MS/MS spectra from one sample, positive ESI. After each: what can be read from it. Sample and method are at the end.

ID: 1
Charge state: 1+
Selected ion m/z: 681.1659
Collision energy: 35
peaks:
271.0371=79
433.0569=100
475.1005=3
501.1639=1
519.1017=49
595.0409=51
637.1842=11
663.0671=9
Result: Ion formula probably C30H33O18+. A better scan would help confirm this. Some main peaks are unassigned, so the spectrum may be mixed. RT 2511 s.

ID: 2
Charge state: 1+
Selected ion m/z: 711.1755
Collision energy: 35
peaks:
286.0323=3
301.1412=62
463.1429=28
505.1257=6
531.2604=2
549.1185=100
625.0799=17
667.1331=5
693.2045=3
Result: Tentative formulas, best first: C25H36N4O18P+, score 0.13. RT 2542 s.

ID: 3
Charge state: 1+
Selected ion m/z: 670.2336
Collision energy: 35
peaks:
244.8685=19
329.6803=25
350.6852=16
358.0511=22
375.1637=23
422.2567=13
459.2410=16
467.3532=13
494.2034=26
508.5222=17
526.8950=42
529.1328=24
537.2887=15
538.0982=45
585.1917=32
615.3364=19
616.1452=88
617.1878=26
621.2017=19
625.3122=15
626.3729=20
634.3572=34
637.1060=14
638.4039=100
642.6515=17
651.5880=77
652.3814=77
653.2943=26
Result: Ion formula probably C30H40NO16+. Some main peaks are unassigned, so the spectrum may be mixed. RT 2548 s.

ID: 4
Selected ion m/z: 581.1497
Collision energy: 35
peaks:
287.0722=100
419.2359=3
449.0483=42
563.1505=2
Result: Ion formula probably C26H29O15+. RT 2590 s.

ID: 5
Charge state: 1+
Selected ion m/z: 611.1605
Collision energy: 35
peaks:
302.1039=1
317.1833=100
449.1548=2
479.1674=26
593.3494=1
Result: Ion formula probably C27H31O16+. A better scan would help confirm this. Some main peaks are unassigned, so the spectrum may be mixed. RT 2596 s.

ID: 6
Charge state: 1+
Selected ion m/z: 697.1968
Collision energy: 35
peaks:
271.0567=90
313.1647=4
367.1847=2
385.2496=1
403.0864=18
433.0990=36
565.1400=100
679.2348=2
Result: Tentative formulas, best first: C25H38N4O17P+, score 0.10. RT 2626 s.

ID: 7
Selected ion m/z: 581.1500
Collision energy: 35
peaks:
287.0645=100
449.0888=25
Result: Ion formula probably C26H29O15+. A better scan would help confirm this. Some main peaks are unassigned, so the spectrum may be mixed. RT 2657 s.

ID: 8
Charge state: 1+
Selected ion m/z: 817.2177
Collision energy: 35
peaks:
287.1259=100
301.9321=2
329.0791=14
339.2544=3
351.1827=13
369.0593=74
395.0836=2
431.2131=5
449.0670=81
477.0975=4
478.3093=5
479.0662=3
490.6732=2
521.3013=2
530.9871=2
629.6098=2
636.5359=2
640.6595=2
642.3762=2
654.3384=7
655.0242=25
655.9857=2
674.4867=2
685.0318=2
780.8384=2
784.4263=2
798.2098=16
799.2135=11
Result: Ion formula probably C38H41O20+. A better scan would help confirm this. RT 2686 s.

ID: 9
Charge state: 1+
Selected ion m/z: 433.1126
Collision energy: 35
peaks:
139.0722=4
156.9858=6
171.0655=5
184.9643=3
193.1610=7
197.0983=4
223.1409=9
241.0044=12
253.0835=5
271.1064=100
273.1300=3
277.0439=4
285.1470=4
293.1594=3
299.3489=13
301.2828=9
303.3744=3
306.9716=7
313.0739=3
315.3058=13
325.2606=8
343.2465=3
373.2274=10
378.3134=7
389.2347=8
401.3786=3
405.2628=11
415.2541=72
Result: Ion formula probably C21H21O10+. A better scan would help confirm this. Some main peaks are unassigned, so the spectrum may be mixed. RT 2704 s.

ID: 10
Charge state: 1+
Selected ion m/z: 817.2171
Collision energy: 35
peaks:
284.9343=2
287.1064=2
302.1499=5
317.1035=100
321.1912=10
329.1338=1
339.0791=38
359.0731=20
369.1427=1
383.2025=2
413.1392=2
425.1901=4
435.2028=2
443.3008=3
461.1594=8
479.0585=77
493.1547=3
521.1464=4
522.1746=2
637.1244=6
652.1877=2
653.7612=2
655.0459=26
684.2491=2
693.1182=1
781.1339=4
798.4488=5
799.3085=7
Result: Ion formula probably C38H41O20+. A better scan would help confirm this. RT 2710 s.

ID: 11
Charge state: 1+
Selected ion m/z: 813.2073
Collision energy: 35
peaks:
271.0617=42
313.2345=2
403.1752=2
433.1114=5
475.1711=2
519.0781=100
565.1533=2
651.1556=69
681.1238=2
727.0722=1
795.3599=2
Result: Ion formula probably C35H41O22+. RT 2718 s.
Chance of each structure for C35H40O22 [M+H]+: O=C(O)CC(=O)OCC1OC(Oc2ccc3c(=O)cc(-c4ccc(O)c(O)c4)oc3c2)C(OC2OCC(O)(CO)C2O)C(O)C1OC1OC(CO)C(O)C(O)C1O: 0.39 | other: 0.61

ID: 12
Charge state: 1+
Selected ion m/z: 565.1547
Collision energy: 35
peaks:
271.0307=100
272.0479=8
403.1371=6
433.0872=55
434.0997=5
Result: Ion formula probably C26H29O14+. A better scan would help confirm this. RT 2743 s.
Chance of each structure for C26H28O14 [M+H]+: Apiin, O=c1cc(-c2ccc(O)cc2)oc2cc(OC3OC(CO)C(O)C(O)C3OC3OCC(O)(CO)C3O)cc(O)c12: 0.09 | O=c1cc(OC2OC(CO)C(O)C(O)C2OC2OCC(O)(CO)C2O)cc2oc(-c3ccc(O)cc3)cc(O)c1-2: 0.03 | other: 0.88

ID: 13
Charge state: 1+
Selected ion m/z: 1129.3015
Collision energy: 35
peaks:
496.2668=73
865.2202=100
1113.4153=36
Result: [2M+H]+ of C26H28O14; a weak lead is Apiin, O=c1cc(-c2ccc(O)cc2)oc2cc(OC3OC(CO)C(O)C(O)C3OC3OCC(O)(CO)C3O)cc(O)c12 or something close to it. Another ion of the same compound would help confirm this. RT 2746 s.

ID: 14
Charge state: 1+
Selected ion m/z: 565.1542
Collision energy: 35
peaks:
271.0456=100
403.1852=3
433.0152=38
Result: [M+H]+ of C26H28O14; probably Apiin, O=c1cc(-c2ccc(O)cc2)oc2cc(OC3OC(CO)C(O)C(O)C3OC3OCC(O)(CO)C3O)cc(O)c12 or a near isomer. A better scan would help confirm this. RT 2751 s.
Chance of each structure for C26H28O14 [M+H]+: Apiin, O=c1cc(-c2ccc(O)cc2)oc2cc(OC3OC(CO)C(O)C(O)C3OC3OCC(O)(CO)C3O)cc(O)c12: 0.71 | other: 0.29

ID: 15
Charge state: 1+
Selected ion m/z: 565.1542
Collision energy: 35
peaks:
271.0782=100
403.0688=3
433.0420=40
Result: The ion is C26H29O14+. A better scan would help confirm this. Some main peaks are unassigned, so the spectrum may be mixed. RT 2753 s.

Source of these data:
Listed for the study as a whole: Petroselinum crispum, blank sample
Acquired on: LTQ-FT (Thermo Fisher Scientific)
This injection: tissue: shoot; treatment: greenhouse grown, 15N labeled; organism: Petroselinum crispum; cultivar: Paramount
Dataset: LC-MS analysis of parsley
